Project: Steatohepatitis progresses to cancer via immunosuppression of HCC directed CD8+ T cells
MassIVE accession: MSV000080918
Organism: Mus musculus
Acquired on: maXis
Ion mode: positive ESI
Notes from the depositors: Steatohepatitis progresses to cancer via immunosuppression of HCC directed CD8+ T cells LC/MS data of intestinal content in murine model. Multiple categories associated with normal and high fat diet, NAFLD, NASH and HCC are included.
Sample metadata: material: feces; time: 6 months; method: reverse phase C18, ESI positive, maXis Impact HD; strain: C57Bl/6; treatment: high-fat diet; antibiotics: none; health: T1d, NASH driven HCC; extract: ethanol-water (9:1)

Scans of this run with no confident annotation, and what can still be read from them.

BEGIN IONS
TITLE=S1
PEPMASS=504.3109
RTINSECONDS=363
118.089 4
122.094 4 C6H13NNa+
133.099 3
216.191 3
231.119 3
235.133 4 C14H19O3+
252.144 4 C14H22NOS+
254.165 3
256.963 4
264.158 4
325.149 4 C17H25O4S+
374.163 3
438.771 3
449.251 4
458.222 3
463.137 3
502.306 7
504.313 100 C27H47NNaO4S+ (precursor)
END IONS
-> The ion is C27H47NNaO4S+. Likely class: Steroids and steroid derivatives. Another ion of the same compound would help confirm this.

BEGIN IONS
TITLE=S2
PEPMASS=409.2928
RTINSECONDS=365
147.117 5 C11H15+
153.090 5 C9H13O2+
165.042 6
167.106 12 C10H15O2+
175.144 9
185.130 9
193.120 5
205.126 5
215.184 5
245.151 5
247.165 7
255.214 10
267.180 6
355.263 100 C24H35O2+ loss of 3 H2O
356.264 22
357.276 9
373.275 18 C24H37O3+ loss of 2 H2O
391.281 9 C24H39O4+ loss of H2O
END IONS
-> Likely formula C24H40O5 ([M+H]+, ion C24H41O5+). Likely class: Steroids and steroid derivatives.

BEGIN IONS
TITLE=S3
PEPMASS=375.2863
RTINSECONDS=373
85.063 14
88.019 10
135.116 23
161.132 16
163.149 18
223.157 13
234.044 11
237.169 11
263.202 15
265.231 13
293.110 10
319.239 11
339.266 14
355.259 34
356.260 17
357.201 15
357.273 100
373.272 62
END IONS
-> The ion is C24H39O3+. This scan alone may not settle the call.

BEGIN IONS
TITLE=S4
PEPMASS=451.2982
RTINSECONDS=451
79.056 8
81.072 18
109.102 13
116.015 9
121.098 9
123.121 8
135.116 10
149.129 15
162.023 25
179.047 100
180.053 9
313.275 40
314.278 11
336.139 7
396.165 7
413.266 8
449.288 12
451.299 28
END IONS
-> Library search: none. Formula candidates: C25H43N2O3S+ 0.08. By mass alone: 109.102 C8H13+, 79.056 C6H7+.

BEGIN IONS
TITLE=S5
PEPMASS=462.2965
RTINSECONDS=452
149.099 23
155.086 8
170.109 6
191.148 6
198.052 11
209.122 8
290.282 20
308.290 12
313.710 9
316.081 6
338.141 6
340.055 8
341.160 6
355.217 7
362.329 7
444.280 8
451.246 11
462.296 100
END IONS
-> Best ion formula, uncertain: C23H45NO6P+. This scan alone may not settle the call.

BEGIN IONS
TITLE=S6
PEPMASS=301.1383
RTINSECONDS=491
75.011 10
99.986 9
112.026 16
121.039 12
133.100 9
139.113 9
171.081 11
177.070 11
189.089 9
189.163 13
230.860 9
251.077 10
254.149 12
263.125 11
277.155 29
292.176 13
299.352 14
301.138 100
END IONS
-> Best ion formula, uncertain: C16H22NaO4+. Another ion of the same compound would help confirm this.

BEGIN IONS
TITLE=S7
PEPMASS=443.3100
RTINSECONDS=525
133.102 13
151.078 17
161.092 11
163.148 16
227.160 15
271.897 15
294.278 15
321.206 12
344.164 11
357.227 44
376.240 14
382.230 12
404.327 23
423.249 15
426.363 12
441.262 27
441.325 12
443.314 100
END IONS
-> Best ion formula, uncertain: C26H44NaO4+. Another ion of the same compound would help confirm this.

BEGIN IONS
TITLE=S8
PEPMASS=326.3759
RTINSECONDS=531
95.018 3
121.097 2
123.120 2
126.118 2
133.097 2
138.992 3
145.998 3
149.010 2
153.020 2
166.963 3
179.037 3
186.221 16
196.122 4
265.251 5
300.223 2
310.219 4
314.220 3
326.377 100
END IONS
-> The ion is C22H48N+. This scan alone may not settle the call.

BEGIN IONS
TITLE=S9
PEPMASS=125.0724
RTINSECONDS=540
84.962 77
96.045 100 C5H6NO+ loss of CH3N
END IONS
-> Best ion formula, uncertain: C6H9N2O+. This scan alone may not settle the call.
Chance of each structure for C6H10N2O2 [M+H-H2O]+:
  piracetam, NC(=O)CN1CCCC1=O (19%)
  none of these (81%)

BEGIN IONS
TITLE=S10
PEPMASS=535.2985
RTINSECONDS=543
137.128 3
176.991 9
195.003 14
221.155 3 C14H21O2+
278.223 3
282.011 3
339.226 3
341.307 18 C21H41O3+
342.305 3
374.861 3
443.255 7
461.242 3
465.285 4
517.387 4
519.420 3
532.345 4
533.339 3
535.301 100 C24H49NaO9P+ (precursor)
END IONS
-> A weak lead: LPG 18:0, C24H49O9P, [M+Na]+. Another ion of the same compound would help confirm this.

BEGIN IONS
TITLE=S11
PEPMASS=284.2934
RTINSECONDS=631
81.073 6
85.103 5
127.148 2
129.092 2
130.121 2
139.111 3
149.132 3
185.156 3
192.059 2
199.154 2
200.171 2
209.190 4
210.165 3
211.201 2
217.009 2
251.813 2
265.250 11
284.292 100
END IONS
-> Best ion formula, uncertain: C18H38NO+. This scan alone may not settle the call.

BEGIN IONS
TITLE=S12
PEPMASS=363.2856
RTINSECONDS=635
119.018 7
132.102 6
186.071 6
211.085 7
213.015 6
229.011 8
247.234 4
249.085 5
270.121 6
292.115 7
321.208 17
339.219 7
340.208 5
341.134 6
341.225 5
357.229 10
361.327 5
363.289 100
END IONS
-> The ion is C21H40NaO3+. Another ion of the same compound would help confirm this.

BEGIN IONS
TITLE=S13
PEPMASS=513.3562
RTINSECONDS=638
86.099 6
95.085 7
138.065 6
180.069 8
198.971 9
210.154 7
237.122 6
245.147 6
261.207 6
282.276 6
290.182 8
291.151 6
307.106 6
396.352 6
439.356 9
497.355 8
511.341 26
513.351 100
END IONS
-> Best ion formula, uncertain: C30H50NaO5+. This scan alone may not settle the call.

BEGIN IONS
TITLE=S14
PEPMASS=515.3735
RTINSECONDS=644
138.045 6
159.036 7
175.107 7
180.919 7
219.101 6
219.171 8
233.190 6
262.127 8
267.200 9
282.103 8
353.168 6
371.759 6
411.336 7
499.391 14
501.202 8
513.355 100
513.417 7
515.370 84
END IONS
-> Best ion formula, uncertain: C30H52NaO5+. This scan alone may not settle the call.

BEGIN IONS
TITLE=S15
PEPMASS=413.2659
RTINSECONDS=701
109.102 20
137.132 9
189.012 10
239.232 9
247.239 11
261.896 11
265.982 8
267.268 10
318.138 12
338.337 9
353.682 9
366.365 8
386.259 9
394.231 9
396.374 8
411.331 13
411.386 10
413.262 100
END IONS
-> Best ion formula, uncertain: C24H38NaO4+. This scan alone may not settle the call.

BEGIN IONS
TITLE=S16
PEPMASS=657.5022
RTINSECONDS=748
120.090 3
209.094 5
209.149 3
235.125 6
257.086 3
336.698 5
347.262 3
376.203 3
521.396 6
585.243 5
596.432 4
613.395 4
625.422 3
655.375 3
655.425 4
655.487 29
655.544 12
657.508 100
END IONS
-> Best ion formula, uncertain: C39H70NaO6+. This scan alone may not settle the call.

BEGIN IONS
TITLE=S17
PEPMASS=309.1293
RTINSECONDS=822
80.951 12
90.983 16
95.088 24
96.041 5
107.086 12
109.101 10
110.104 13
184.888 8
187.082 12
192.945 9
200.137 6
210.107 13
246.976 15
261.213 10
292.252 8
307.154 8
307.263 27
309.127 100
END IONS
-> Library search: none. Formula: undetermined. By mass alone: 109.101 C8H13+, 107.086 C8H11+.

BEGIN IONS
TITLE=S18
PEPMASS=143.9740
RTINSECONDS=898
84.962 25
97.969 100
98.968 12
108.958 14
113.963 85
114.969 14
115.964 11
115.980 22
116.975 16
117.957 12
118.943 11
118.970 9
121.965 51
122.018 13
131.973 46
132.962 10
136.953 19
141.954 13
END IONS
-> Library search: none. Formula: undetermined. Losses from the precursor: CO to 115.980, CH2O to 113.963, CH2O2 to 97.969.

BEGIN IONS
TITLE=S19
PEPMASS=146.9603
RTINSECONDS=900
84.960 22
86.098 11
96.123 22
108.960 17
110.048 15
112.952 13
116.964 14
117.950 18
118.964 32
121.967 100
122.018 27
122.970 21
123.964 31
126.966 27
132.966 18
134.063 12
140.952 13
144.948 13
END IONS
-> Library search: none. Formula: undetermined. Losses from the precursor: CO to 118.964.
